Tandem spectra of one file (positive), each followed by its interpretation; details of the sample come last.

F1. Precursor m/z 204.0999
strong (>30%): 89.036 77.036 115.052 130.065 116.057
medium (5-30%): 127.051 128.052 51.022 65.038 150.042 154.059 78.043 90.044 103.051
Ion formula probably C12H14NO2+. A better scan would help confirm this. Much of the strong signal is not assigned to this ion. RT 1.4 min.

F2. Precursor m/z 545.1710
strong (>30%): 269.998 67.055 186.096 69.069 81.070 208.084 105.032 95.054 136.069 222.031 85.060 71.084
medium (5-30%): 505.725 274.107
Fragments with one fitting formula: 81.070 C6H9+, 71.084 C5H11+, 69.069 C5H9+, 67.055 C5H7+. No confident formula. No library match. RT 1.7 min.

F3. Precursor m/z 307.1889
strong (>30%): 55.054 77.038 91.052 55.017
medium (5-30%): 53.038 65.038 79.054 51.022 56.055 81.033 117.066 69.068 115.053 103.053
Main product ions: 77.038 C6H5+, 55.054 C4H7+. Ion formula probably C18H27O4+. RT 2.0 min.

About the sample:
Organism or sample type: Antarctic bacteria
Mass spectrometer: Agilent QTOF
Sample metadata: medium: ISP2
Study: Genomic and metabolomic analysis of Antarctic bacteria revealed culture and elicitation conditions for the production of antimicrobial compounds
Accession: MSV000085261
